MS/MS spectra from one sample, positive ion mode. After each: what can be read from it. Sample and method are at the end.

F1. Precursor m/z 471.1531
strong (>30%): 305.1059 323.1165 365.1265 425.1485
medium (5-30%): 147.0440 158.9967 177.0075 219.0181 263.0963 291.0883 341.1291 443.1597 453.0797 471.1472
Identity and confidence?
Probably not a sample metabolite as such: iron adduct ion, FeC18H31N4O7+. It comes off at 236 s.

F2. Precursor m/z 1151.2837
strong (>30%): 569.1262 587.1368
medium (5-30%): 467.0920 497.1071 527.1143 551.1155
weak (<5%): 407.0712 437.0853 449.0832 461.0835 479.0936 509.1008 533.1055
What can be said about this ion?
Composition C52H56NaO28+; not identified further. Much of the strong signal is not assigned to this ion. It comes off at 237 s.

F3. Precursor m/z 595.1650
strong (>30%): 355.0804 [C19H15O7+] 367.0814 [C20H15O7+] 409.0916 427.1024 [C22H19O9+ loss of C5H12O6] 439.1022 457.1126 [C23H21O10+ loss of C4H10O5] 469.1131 [C24H21O10+ loss of C3H10O5] 481.1127 [C25H21O10+ loss of C2H10O5] 487.1230 [C24H23O11+ loss of C3H8O4] 499.1226 [C25H23O11+ loss of C2H8O4] 523.1232 [C27H23O11+ loss of H8O4] 541.1348 [C27H25O12+ loss of 3 H2O] 559.1453 [C27H27O13+ loss of 2 H2O]
medium (5-30%): 451.1027 [C24H19O9+ loss of C3H12O6]
Identity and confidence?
Composition C27H31O15+; not identified further. It comes off at 248 s.

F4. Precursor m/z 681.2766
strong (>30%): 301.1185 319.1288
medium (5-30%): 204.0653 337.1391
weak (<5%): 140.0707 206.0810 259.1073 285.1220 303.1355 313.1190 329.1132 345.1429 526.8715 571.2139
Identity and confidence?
Best ion formula, uncertain: C33H45O15+. This ion alone may not settle the call. Much of the strong signal is not assigned to this ion. It comes off at 261 s.

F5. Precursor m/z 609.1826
strong (>30%): 313.0703 [C17H13O6+] 343.0807 [C18H15O7+] 367.0808 [C20H15O7+] 397.0912 [C21H17O8+] 409.0916 427.1023 [C22H19O9+ loss of C6H14O6] 445.1126 [C22H21O10+ loss of C6H12O5] 463.1234 [C22H23O11+ loss of C6H10O4]
medium (5-30%): 85.0289 [C4H5O2+] 129.0545 [C6H9O3+] 379.0803 391.0806
weak (<5%): 303.0497 [C15H11O7+] 353.1016 [C20H17O6+]
Identity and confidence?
Tentatively COc1cc(-c2cc(=O)c3c(O)c(C4OC(CO)C(O)C(O)C4OC4OC(C)C(O)C(O)C4O)c(O)cc3o2)ccc1O or a related isomer (C28H32O15, [M+H]+). It comes off at 263 s.

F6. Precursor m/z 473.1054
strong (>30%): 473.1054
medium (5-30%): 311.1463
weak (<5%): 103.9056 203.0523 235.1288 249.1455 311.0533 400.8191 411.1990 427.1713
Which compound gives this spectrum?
Best ion formula, uncertain: C21H22NaO11+. This scan alone may not settle the call. It comes off at 266 s.

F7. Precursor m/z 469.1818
strong (>30%): 191.0815 [C10H11N2O2+] 307.1286 [C15H19N2O5+ loss of C6H10O5] 325.1392 [C15H21N2O6+ loss of C6H8O4]
medium (5-30%): 81.0340 [C5H5O+] 83.0497 [C5H7O+] 109.0287 [C6H5O2+] 289.1180 [C15H17N2O4+ loss of C6H12O6] 331.1286 [C17H19N2O5+ loss of C4H10O5] 349.1393 [C17H21N2O6+ loss of C4H8O4] 389.1705 [C20H25N2O6+ loss of CH4O4] 397.1389 [C21H21N2O6+ loss of H8O4] 415.1494 [C21H23N2O7+ loss of 3 H2O] 433.1603 [C21H25N2O8+ loss of 2 H2O] 451.1711 [C21H27N2O9+ loss of H2O]
Which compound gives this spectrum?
Best ion formula, uncertain: C21H29N2O10+. It comes off at 266 s.

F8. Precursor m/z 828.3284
strong (>30%): 123.0442 [C7H7O2+] 299.0910 [C17H15O5+] 355.1537 [C21H23O5+] 461.1434 [C23H25O10+] 517.2067 [C27H33O10+]
medium (5-30%): 221.1172 [C13H17O3+] 233.1175 [C14H17O3+]
weak (<5%): 147.0440 165.0551 177.0544 209.1172 245.1209 287.0906 [C16H15O5+] 331.8271
Best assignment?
Best ion formula, uncertain: C38H54NO19+. This ion alone may not settle the call. It comes off at 268 s.

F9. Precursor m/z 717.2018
strong (>30%): 393.0966 [C22H17O7+] 435.1078 [C24H19O8+] 555.1500 [C28H27O12+ loss of C6H10O5]
medium (5-30%): 299.0543 [C16H11O6+] 311.0547 [C17H11O6+] 341.0653 [C18H13O7+] 405.0977 [C23H17O7+] 459.1069 [C26H19O8+] 501.1178 519.1266 [C28H23O10+ loss of C6H14O7] 537.1384 [C28H25O11+ loss of C6H12O6] 567.1555 [C22H31O17+ loss of C12H6] 597.1584 [C30H29O13+ loss of C4H8O4] 621.1596 [C32H29O13+ loss of C2H8O4]
What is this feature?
Ion C34H37O17+, likely [M+H]+ of C34H36O17; structure open. Class: Flavonoids. It comes off at 268 s.

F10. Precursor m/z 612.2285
strong (>30%): 107.0494 [C7H7O+] 303.0497 [C15H11O7+] 304.0530
medium (5-30%): 287.0551 [C15H11O6+] 288.0586
weak (<5%): 85.0288 129.0546 147.0435 165.0548 177.0547 336.8735 336.9073 450.1147 586.6096
Which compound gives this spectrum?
Tentatively Shancigusin I, O=C(C=Cc1ccc(OC2OC(CO)C(O)C(O)C2O)cc1)OCc1ccc(OC2OC(CO)C(O)C(O)C2O)cc1 or a related isomer (C28H34O14, [M+NH4]+). It comes off at 269 s.
Possible structures for C28H34O14 [M+NH4]+ (probability): 53% Shancigusin I, O=C(C=Cc1ccc(OC2OC(CO)C(O)C(O)C2O)cc1)OCc1ccc(OC2OC(CO)C(O)C(O)C2O)cc1; 47% something else

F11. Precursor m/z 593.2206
strong (>30%): 593.2197 [C27H38NaO13+ precursor]
medium (5-30%): 201.0367 [C6H10NaO6+] 203.0529 [C6H12NaO6+] 234.0862 [C11H15NaO4+•] 235.0939 [C11H16NaO4+] 383.1461 [C20H24NaO6+]
weak (<5%): 147.0443 [C9H7O2+] 185.0425 [C6H10NaO5+] 381.1165 391.0815 409.0946 [C13H22NaO13+ loss of C14H16] 413.1560 [C21H26NaO7+ loss of C6H12O6] 427.1023 539.1182
Annotation?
Tentatively Rourinoside, COc1cc(C(OC2OC(CO)C(O)C(O)C2O)C(CO)Oc2c(OC)cc(CCCO)cc2OC)ccc1O or a related isomer (C27H38O13, [M+Na]+). Class: Lignan glycosides. It comes off at 270 s.
Possible structures for C27H38O13 [M+Na]+ (probability): 42% Rourinoside, COc1cc(C(OC2OC(CO)C(O)C(O)C2O)C(CO)Oc2c(OC)cc(CCCO)cc2OC)ccc1O; 58% something else

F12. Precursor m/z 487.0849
strong (>30%): 487.0845 [C21H20NaO12+ precursor]
medium (5-30%): 185.0421 [C6H10NaO5+] 324.0239 [C15H9NaO7+•] 325.0318 [C15H10NaO7+ loss of C6H10O5]
weak (<5%): 336.8958
What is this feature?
Tentatively Hyperoside, O=c1c(OC2OC(CO)C(O)C(O)C2O)c(-c2ccc(O)c(O)c2)oc2cc(O)cc(O)c12 or a related isomer (C21H20O12, [M+Na]+). Class: Flavonoids. It comes off at 272 s.
Possible structures for C21H20O12 [M+Na]+ (probability): 65% Hyperoside, O=c1c(OC2OC(CO)C(O)C(O)C2O)c(-c2ccc(O)c(O)c2)oc2cc(O)cc(O)c12; 8% Isoquercitroside, O=c1c(OC2OC(C(O)CO)C(O)C2O)c(-c2ccc(O)c(O)c2)oc2cc(O)cc(O)c12; 27% something else

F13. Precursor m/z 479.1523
strong (>30%): 107.0494 [C7H7O+] 211.0576 [C8H12NaO5+] 479.1524 [C21H28NaO11+ precursor]
medium (5-30%): 317.0652 373.1112 [C14H22NaO10+ loss of C7H6O]
weak (<5%): 129.0311 185.0423 303.0493 317.1023 336.9137 347.1912 402.8135
What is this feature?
Best ion formula, uncertain: C21H28NaO11+. It comes off at 275 s.

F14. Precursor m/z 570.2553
strong (>30%): 361.1643 [C20H25O6+]
medium (5-30%): 181.0857 [C10H13O3+] 189.0910 [C12H13O2+] 207.1014 [C12H15O3+] 317.1382 [C18H21O5+] 343.1536 [C20H23O5+]
weak (<5%): 167.0703 [C9H11O3+] 211.0964 285.1124 311.1279 315.1217 329.1375 331.1552 373.1646
Which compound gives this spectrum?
Tentatively COc1cc(C2Oc3c(OC)cc(CCCO)cc3C2COC2OC(CO)C(O)C(O)C2O)cc(OC)c1O or a related isomer (C27H36O12, [M+NH4]+). Class: 2-arylbenzofuran flavonoids. It comes off at 278 s.

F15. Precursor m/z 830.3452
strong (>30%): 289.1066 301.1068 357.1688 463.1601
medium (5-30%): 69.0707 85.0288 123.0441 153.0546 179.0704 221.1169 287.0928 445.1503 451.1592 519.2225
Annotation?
Low-mass fragments fit 85.0288 C4H5O2+, 69.0707 C5H9+. It comes off at 279 s.

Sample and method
Organism: Kummerowia striata
Acquired on: Orbitrap Fusion
This injection: setting: botanical garden, adult live plants
Data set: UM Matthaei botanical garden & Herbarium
